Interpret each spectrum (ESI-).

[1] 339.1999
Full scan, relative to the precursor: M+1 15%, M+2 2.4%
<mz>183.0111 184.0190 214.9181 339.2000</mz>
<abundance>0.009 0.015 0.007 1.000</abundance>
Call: Tentative composition C19H31O3S-. (p = 0.64). Observed at 75 s. Energy setting: 30.

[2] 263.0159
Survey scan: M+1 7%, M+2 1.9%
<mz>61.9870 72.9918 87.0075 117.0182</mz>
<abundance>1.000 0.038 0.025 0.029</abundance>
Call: Likely inorganic or metal-containing ion. This scan alone may not settle the call. (p = 0.78). Observed at 69 s. Energy setting: 30.

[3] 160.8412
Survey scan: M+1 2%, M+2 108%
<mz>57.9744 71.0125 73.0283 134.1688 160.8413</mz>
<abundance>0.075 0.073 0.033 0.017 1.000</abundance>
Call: Likely inorganic or metal-containing ion. This scan alone may not settle the call. (p = 0.78). Observed at 73 s. Energy setting: 30.

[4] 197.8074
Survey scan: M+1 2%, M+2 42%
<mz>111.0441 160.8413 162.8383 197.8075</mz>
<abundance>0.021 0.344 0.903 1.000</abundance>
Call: Likely inorganic or metal-containing ion. This scan alone may not settle the call. (p = 0.78). Observed at 79 s. Energy setting: 30.

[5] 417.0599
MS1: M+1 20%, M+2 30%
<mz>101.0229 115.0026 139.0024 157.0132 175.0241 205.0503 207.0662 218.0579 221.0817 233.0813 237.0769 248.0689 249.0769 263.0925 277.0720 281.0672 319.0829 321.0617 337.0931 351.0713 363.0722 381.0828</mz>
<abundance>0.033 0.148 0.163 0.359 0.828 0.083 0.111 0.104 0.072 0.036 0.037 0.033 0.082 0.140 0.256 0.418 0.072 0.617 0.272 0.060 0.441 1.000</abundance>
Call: The ion is C17H18ClO10-. This ion alone may not settle the call. Observed at 78 s. Energy setting: 30.

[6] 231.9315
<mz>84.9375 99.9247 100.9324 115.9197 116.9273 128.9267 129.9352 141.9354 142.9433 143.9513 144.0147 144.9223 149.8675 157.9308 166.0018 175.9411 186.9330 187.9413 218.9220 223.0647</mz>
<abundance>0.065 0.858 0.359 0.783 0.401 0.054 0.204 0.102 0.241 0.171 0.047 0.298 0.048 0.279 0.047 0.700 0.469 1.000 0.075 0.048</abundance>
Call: Likely inorganic or metal-containing ion. (p = 0.80). Observed at 68 s. Energy setting: 30.

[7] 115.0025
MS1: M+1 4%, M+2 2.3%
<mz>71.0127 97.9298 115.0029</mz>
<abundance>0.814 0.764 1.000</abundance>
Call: Losses from the precursor: CO2 to 71.0127. Tentatively Fumaric acid, O=C(O)C=CC(=O)O (C4H4O4, [M-H]-). (p = 0.50). Observed at 71 s. Energy setting: 30.
Possible structures for C4H4O4 [M-H]- (probability): 0.50 Fumaric acid, O=C(O)C=CC(=O)O; 0.50 other

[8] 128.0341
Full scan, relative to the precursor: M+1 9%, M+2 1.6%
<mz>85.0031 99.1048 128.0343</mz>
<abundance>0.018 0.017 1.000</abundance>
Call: Tentative composition C5H6NO3-. This scan alone may not settle the call. Observed at 75 s. Energy setting: 30.

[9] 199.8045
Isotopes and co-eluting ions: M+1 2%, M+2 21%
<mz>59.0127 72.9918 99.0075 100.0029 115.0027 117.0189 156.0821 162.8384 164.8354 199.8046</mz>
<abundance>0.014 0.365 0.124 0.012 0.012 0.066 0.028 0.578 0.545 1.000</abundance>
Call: Likely inorganic or metal-containing ion. This scan alone may not settle the call. (p = 0.78). Observed at 72 s. Energy setting: 30.

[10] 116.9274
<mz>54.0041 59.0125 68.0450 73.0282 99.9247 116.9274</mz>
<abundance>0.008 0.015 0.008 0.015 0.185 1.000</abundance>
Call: Formula: undetermined. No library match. Observed at 73 s. Energy setting: 30.

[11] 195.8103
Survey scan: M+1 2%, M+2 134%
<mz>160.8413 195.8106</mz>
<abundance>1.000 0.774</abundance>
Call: Likely inorganic or metal-containing ion. (p = 0.80). Observed at 71 s. Energy setting: 30.

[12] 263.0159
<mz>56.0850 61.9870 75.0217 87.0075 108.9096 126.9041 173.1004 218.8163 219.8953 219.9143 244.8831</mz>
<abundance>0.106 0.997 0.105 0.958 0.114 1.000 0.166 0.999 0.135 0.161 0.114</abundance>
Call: Likely inorganic or metal-containing ion. (p = 0.80). Observed at 73 s. Energy setting: 30.

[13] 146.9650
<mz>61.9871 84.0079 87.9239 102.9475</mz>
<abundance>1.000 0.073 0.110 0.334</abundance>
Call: Likely inorganic or metal-containing ion. This scan alone may not settle the call. (p = 0.78) The spectrum may be mixed. Observed at 69 s. Energy setting: 30.

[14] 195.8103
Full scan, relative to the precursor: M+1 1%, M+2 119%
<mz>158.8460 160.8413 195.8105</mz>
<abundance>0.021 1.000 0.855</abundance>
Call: Likely inorganic or metal-containing ion. (p = 0.80). Observed at 79 s. Energy setting: 30.

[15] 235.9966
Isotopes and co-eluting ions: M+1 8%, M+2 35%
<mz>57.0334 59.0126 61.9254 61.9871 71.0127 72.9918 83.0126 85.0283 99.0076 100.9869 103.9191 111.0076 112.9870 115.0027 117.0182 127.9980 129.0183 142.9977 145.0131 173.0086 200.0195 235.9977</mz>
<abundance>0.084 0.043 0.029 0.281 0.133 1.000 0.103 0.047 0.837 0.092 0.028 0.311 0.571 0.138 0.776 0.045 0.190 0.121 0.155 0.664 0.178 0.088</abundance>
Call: Losses from the precursor: HCl to 200.0195. Tentative composition C7H7ClNO6-. (p = 0.66). Observed at 83 s. Energy setting: 30.

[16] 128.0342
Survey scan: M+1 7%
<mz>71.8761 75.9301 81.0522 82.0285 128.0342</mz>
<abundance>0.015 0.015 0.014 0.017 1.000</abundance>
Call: Losses from the precursor: CH2O2 to 82.0285. Tentative composition C5H6NO3-. Observed at 78 s. Energy setting: 30.

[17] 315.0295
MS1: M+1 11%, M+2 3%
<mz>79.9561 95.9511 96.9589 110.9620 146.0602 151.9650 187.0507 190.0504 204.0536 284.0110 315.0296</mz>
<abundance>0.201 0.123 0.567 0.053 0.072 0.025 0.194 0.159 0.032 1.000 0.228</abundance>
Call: Fragments: 190.0504 C10H8NO3-, 187.0507 C10H7N2O2-, 96.9589 HO4S-. Tentative composition C11H11N2O7S-. (p = 0.66). Observed at 75 s. Energy setting: 30.

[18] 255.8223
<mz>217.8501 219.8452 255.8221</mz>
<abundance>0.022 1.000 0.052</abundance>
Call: Likely inorganic or metal-containing ion. This scan alone may not settle the call. (p = 0.78). Observed at 72 s. Energy setting: 30.

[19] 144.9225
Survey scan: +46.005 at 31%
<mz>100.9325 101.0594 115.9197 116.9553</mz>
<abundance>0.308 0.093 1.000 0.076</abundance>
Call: Likely inorganic or metal-containing ion. (p = 0.80). Observed at 72 s. Energy setting: 30.

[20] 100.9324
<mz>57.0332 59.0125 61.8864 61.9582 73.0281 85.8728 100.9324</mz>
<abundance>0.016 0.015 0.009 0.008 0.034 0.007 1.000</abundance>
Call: Formula: undetermined. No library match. Observed at 74 s. Energy setting: 30.

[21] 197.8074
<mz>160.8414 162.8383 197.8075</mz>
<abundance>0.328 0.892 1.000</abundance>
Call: Likely inorganic or metal-containing ion. This scan alone may not settle the call. (p = 0.78). Observed at 70 s. Energy setting: 30.

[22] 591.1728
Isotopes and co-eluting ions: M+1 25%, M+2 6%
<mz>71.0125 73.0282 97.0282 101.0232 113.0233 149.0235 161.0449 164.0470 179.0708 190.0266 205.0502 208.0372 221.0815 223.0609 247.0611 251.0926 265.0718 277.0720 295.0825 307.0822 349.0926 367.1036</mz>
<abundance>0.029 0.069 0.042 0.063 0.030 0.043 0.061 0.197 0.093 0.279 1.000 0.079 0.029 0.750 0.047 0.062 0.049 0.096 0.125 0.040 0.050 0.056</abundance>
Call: [M-H]- of C28H32O14; probably Disinapoyl Hexoside, COc1cc(C=CC(=O)OC2OC(CO)C(O)C(O)C2OC(=O)C=Cc2cc(OC)c(O)c(OC)c2)cc(OC)c1O or a near isomer. (p = 0.88). Observed at 83 s. Energy setting: 30.
Possible structures for C28H32O14 [M-H]- (probability): 0.26 Disinapoyl Hexoside, COc1cc(C=CC(=O)OC2OC(CO)C(O)C(O)C2OC(=O)C=Cc2cc(OC)c(O)c(OC)c2)cc(OC)c1O; 0.74 other

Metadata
Organism or sample type: Arabidopsis thaliana
Acquired on: Thermo Q Exactive HF hybrid Orbitrap
Preparation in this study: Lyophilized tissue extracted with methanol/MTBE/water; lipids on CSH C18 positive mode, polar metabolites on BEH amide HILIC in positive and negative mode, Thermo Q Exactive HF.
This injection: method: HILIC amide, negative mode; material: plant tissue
Data set: Arabidopsis Nit1 knockout metabolomics
Accession: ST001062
